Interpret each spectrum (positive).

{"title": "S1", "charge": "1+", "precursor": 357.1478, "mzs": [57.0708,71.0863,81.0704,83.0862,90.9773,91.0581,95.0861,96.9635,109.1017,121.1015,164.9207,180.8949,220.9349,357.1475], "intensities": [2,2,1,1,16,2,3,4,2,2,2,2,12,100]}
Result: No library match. Formula: undetermined. Fragments with one fitting formula: 109.1017 C8H13+, 95.0861 C7H11+, 83.0862 C6H11+, 81.0704 C6H9+, 71.0863 C5H11+, 57.0708 C4H9+. Retention 749 s. CE 27.5.

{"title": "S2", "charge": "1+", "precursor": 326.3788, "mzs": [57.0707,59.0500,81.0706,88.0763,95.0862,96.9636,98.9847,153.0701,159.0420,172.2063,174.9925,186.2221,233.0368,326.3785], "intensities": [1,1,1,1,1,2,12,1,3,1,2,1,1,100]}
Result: Ion formula probably C22H48N+. Retention 750 s. CE 27.5.

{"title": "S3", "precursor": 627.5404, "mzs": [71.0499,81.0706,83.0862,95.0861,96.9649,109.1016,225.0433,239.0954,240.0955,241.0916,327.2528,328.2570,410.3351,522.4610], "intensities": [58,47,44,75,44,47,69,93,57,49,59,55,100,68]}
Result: Ion formula probably C37H72NO6+. What was isolated is the M+1 isotope of that ion. Retention 752 s. CE 27.5.

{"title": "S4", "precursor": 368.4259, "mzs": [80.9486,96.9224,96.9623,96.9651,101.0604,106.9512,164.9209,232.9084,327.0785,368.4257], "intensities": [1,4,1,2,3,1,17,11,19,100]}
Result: Ion formula probably C25H54N+. Retention 752 s. CE 27.5.

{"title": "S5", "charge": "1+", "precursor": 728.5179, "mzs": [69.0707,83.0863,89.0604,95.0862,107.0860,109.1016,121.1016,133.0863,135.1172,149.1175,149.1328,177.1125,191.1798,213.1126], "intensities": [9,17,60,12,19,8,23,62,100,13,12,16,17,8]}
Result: Ion formula probably C36H74NO13+. This spectrum alone may not be enough to confirm it. Estimated probability 0.81. Retention 752 s. CE 27.5.
Ranked candidates for C36H70O13 [M+NH4]+: CCCCCCCCCC(=O)OCCOCCOCCOCCOCCOCCOCCOCCOCCOCCOC(=O)CCCCC: 0.12; CCCCC(CC)C(=O)OCCOCCOCCOCCOCCOCCOCCOCCOCCOCCOC(=O)C(CC)CCCC: 0.08; CCCCCCCC(=O)OCCOCCOCCOCCOCCOCCOCCOCCOCCOCCOC(=O)C(CC)CCCC: 0.04; not listed: 0.76
Peak formulas, by exact mass: m/z 69.0707 C5H9+; m/z 83.0863 C6H11+; m/z 89.0604 C4H9O2+; m/z 95.0862 C7H11+; m/z 107.0860 C8H11+; m/z 109.1016 C8H13+; m/z 133.0863 C6H13O3+; m/z 177.1125 C8H17O4+; m/z 191.1798 C14H23+; m/z 213.1126 C11H17O4+

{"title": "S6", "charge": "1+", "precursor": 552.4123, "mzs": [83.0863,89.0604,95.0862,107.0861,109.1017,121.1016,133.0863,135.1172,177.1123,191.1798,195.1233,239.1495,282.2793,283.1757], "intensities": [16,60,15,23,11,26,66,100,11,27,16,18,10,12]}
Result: Ion formula probably C28H58NO9+. Estimated probability 0.64. Retention 753 s. CE 27.5.
Peak formulas, by exact mass: m/z 83.0863 C6H11+; m/z 89.0604 C4H9O2+; m/z 95.0862 C7H11+; m/z 107.0861 C8H11+; m/z 109.1017 C8H13+; m/z 133.0863 C6H13O3+; m/z 177.1123 C8H17O4+; m/z 191.1798 C14H23+; m/z 195.1233 C8H19O5+; m/z 239.1495 C10H23O6+; m/z 283.1757 C12H27O7+

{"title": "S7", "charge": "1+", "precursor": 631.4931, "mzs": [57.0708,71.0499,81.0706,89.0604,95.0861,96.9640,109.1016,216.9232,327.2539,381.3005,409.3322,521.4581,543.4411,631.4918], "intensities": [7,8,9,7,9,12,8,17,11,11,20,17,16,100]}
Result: C37H68NaO6+; most likely C37H68O6 as [M+Na]+. No structure assigned. A better scan would help confirm this. Estimated probability 0.80. Retention 754 s. CE 27.5.
Peak formulas, by exact mass: m/z 57.0708 C4H9+; m/z 71.0499 C4H7O+; m/z 81.0706 C6H9+; m/z 95.0861 C7H11+; m/z 109.1016 C8H13+; m/z 327.2539 C19H35O4+; m/z 543.4411 C33H60NaO4+ (C4H8O2 lost); m/z 631.4918 C37H68NaO6+ (precursor)

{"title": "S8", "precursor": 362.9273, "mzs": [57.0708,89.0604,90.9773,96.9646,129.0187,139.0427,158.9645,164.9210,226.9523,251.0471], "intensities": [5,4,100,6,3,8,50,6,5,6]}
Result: Likely salt cluster ion: C5H5O10Na6+. Estimated probability 0.94. Retention 754 s. CE 27.5.

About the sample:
Species: Homo sapiens
Mass spectrometer: Thermo Q Exactive Orbitrap
Preparation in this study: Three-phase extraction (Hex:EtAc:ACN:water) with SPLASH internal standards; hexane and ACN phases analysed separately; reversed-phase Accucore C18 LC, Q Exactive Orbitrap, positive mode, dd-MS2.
This injection: material: adipose tissue; clinical group: healthy; extract: hexane phase (neutral lipids); sample source: Abdominal WAT; chromatography: Reversed phase; Thermo Accucore C18 (150 x 2.1mm,2.6um)
Title: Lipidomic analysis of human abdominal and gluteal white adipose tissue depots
